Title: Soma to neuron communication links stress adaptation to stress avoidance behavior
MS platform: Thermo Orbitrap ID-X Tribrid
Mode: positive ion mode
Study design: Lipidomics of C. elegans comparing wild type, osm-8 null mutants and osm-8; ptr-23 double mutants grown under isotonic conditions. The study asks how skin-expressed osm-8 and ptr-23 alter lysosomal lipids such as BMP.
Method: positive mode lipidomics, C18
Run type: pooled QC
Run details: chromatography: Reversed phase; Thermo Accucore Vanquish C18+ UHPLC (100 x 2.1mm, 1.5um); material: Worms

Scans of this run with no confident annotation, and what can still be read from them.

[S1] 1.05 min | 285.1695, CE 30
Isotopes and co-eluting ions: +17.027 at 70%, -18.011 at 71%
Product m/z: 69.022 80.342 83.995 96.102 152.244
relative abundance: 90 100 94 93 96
Best ion formula, uncertain: C15H25O5+. This scan alone may not settle the call. Much of the strong signal is not assigned to this ion.

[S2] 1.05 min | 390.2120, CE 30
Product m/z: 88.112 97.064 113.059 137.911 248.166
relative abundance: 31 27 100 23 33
By mass alone: 113.059 C6H9O2+, 97.064 C6H9O+, 88.112 C5H14N+. Formula: undetermined. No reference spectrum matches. The spectrum may be mixed.

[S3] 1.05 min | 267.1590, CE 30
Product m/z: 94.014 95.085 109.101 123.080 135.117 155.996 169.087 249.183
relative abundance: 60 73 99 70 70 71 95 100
annotation: - [C7H11+] [C8H13+] [C8H11O+] [C10H15+] - [C9H13O3+] -
Composition C15H23O4+; not identified further. This scan alone may not settle the call. (p = 0.95) The spectrum may be mixed.

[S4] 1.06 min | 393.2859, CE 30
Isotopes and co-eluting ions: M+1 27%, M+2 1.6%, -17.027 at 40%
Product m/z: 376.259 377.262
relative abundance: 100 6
annotation: [C21H34N3O3+] -
Best ion formula, uncertain: C21H37N4O3+. (p = 0.60).
Chance of each structure for C21H33N3O3 [M+NH4]+: CC(C)(C)C(=O)Nc1cc(NC(=O)C(C)(C)C)cc(NC(=O)C(C)(C)C)c1 0.46; other 0.54

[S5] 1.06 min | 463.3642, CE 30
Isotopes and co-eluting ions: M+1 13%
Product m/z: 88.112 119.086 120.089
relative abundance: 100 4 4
Ranked ion formulas (unconfirmed): C26H47N4O3+ (79% of fragment height). The first would be C26H46N4O3 as [M+H]+. Under C26H47N4O3+: peaks explained: 119.086 C9H11+, 88.112 C5H14N+. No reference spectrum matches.

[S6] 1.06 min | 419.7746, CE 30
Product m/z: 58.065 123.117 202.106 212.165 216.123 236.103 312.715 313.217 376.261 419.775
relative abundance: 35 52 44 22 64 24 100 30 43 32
By mass alone: 123.117 C9H15+, 58.065 C3H8N+. Formula: undetermined. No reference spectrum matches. The spectrum may be mixed.

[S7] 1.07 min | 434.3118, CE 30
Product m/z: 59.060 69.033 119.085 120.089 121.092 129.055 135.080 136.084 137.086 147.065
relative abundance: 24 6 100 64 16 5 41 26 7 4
By mass alone: 135.080 C9H11O+, 129.055 C6H9O3+, 119.085 C9H11+, 69.033 C4H5O+, 59.060 C2H7N2+. Formula: undetermined. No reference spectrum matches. The spectrum may be mixed.

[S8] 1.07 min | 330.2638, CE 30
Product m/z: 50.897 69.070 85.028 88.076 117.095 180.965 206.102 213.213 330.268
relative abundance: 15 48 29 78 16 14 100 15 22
By mass alone: 88.076 C4H10NO+, 85.028 C4H5O2+, 69.070 C5H9+. Formula: undetermined. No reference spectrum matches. The spectrum may be mixed.

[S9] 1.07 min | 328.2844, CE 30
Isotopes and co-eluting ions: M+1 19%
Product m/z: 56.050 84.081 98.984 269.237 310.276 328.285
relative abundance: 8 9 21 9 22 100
Best ion formula, uncertain: C19H38NO3+.

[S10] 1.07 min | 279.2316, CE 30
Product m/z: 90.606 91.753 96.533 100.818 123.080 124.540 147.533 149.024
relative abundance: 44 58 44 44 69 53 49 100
Composition C18H31O2+; not identified further. Another ion of the same compound would help confirm this. Much of the strong signal is not assigned to this ion.

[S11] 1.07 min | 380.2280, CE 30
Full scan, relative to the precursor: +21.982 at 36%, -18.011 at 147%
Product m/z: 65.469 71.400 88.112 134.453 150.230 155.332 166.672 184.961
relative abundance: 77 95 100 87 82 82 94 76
Composition C17H34NO8+; not identified further. Another ion of the same compound would help confirm this. Much of the strong signal is not assigned to this ion.

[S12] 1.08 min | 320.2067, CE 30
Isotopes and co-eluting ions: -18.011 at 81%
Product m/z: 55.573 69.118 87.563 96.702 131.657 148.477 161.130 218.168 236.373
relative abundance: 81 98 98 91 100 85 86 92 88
Best ion formula, uncertain: C15H30NO6+. This scan alone may not settle the call. Much of the strong signal is not assigned to this ion.

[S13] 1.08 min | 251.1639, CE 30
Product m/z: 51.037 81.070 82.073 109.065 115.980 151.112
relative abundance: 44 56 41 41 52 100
annotation: - [C6H9+] - [C7H9O+] - [C10H15O+]
Best ion formula, uncertain: C15H23O3+. (p = 0.70) The spectrum may be mixed.
Chance of each structure for C15H22O3 [M+H]+: CC=CC1OC(=O)C2(CCCCC2)C(=O)C1(C)C 0.16; (3-hydroxy-1-adamantyl) 2-methylbut-2-enoate, CC=C(C)C(=O)OC12CC3CC(CC(O)(C3)C1)C2 0.07; CC=C(C)C(=O)OC1C(=O)C(C)=CCC1C(C)C 0.04; other 0.73

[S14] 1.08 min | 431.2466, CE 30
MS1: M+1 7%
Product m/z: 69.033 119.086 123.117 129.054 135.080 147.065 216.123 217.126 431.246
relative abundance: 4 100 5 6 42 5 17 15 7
[M+H]+ of C21H35NO8, probably COC(=O)CCC(=O)OCCN1C(C)(C)CC(OC(=O)CCC(=O)OC)CC1(C)C. What was isolated is the M+1 isotope of that ion. (p = 0.73)

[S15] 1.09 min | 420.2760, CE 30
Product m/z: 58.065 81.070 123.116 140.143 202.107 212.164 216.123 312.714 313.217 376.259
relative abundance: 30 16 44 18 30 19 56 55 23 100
By mass alone: 140.143 C9H18N+, 123.116 C9H15+, 81.070 C6H9+, 58.065 C3H8N+. Formula: undetermined. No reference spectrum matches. The spectrum may be mixed.

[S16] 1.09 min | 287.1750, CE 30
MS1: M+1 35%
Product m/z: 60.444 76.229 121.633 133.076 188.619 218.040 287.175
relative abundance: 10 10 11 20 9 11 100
Best ion formula, uncertain: C17H23N2O2+. This scan alone may not settle the call.

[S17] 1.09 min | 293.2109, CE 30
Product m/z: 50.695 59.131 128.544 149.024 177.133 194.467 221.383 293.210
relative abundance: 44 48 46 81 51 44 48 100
Best ion formula, uncertain: C18H29O3+. This scan alone may not settle the call. Much of the strong signal is not assigned to this ion.

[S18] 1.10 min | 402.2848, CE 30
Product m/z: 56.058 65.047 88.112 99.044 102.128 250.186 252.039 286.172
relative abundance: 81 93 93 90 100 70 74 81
Best ion formula, uncertain: C21H40NO6+. The spectrum may be mixed.

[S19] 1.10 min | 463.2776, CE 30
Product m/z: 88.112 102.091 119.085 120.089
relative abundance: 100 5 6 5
By mass alone: 119.085 C9H11+, 88.112 C5H14N+. Formula: undetermined. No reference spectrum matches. The spectrum may be mixed.

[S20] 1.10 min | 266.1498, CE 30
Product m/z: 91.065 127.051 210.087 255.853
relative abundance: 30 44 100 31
annotation: - [C5H7N2O2+] [C9H12N3O3+] -
Ion C13H20N3O3+, likely [M+H]+ of C13H19N3O3; structure open. This scan alone may not settle the call. (p = 0.72).
Chance of each structure for C13H19N3O3 [M+H]+: C=CCn1c(=O)n(CC=C)c(=O)n(C(C)(C)C)c1=O (in silico) 0.08; 1-butyl-3,5-bis(prop-2-enyl)-1,3,5-triazinane-2,4,6-trione, C=CCn1c(=O)n(CC=C)c(=O)n(CCCC)c1=O 0.03; other 0.89

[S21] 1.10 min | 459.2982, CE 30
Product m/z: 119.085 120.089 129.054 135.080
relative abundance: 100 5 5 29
By mass alone: 135.080 C9H11O+, 119.085 C9H11+. Formula: undetermined. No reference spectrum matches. The spectrum may be mixed.

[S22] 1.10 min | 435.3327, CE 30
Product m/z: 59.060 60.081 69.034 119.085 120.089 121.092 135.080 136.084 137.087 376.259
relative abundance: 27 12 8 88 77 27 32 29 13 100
Mass differences fit C3H9N to 376.259. Ranked ion formulas (unconfirmed): C24H43N4O3+ (67% of fragment height). The first would be C24H42N4O3 as [M+H]+. Under C24H43N4O3+: peaks explained: 376.259 C21H34N3O3+, 135.080 C9H11O+, 119.085 C9H11+, 69.034 C4H5O+, 60.081 C3H10N+, 59.060 C2H7N2+. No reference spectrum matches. The spectrum may be mixed.

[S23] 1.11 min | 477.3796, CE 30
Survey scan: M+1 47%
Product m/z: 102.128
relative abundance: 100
By mass alone: 102.128 C6H16N+. Ranked ion formulas (unconfirmed): C27H49N4O3+ (68% of fragment height). The first would be C27H48N4O3 as [M+H]+. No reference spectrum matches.

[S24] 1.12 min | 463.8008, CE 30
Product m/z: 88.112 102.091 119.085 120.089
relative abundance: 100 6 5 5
By mass alone: 102.091 C5H12NO+, 88.112 C5H14N+. Formula: undetermined. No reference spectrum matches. The spectrum may be mixed.

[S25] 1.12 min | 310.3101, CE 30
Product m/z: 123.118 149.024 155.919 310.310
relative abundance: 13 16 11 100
Composition C20H40NO+; not identified further. This scan alone may not settle the call.

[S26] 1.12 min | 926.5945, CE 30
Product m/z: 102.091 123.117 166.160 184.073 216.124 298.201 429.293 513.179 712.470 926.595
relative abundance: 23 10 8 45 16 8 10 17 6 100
By mass alone: 123.117 C9H15+, 102.091 C5H12NO+. Formula: undetermined. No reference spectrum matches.

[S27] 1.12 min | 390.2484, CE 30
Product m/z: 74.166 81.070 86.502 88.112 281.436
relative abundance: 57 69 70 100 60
Best ion formula, uncertain: C19H36NO7+. This scan alone may not settle the call. Much of the strong signal is not assigned to this ion. The spectrum may be mixed.

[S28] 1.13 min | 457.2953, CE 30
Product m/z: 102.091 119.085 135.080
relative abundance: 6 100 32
By mass alone: 135.080 C9H11O+, 119.085 C9H11+, 102.091 C5H12NO+. Formula: undetermined. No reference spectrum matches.

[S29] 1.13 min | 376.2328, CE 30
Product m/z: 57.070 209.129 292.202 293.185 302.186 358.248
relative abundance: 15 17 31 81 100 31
Best ion formula, uncertain: C18H34NO7+. This scan alone may not settle the call. The spectrum may be mixed.

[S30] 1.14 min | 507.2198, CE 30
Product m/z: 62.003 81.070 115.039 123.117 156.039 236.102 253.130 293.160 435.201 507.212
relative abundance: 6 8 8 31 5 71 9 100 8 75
By mass alone: 123.117 C9H15+, 81.070 C6H9+. Formula: undetermined. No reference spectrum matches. The spectrum may be mixed.

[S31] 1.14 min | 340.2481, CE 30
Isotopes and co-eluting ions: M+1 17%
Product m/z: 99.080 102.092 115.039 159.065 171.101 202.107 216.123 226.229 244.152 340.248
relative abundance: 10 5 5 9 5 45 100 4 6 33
annotation: [C6H11O+] [C5H12NO+] [C5H7O3+] [C7H11O4+] [C9H15O3+] [C9H16NO4+] [C10H18NO4+] - - [C19H34NO4+ (precursor)]
Composition C19H34NO4+; not identified further. This scan alone may not settle the call. (p = 0.94).
Chance of each structure for C19H33NO4 [M+H]+: C1CC(COC2CCC3C2OCCN3CC2CCOCC2)CCO1 0.15; other 0.85

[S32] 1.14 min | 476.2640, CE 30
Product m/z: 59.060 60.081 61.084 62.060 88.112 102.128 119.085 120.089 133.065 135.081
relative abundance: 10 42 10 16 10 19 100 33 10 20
By mass alone: 135.081 C9H11O+, 119.085 C9H11+, 102.128 C6H16N+, 88.112 C5H14N+, 62.060 C2H8NO+, 60.081 C3H10N+, 59.060 C2H7N2+. Formula: undetermined. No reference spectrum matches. The spectrum may be mixed.

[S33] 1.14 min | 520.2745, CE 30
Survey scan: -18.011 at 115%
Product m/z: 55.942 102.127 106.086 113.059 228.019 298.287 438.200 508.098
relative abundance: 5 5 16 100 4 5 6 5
By mass alone: 113.059 C6H9O2+, 106.086 C4H12NO2+. Ranked ion formulas (unconfirmed): C24H42NO11+ (67% of fragment height). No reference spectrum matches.

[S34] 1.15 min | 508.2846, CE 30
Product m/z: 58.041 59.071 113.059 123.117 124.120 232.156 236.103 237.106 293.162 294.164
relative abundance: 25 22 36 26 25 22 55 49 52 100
By mass alone: 123.117 C9H15+, 113.059 C6H9O2+. Formula: undetermined. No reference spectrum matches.
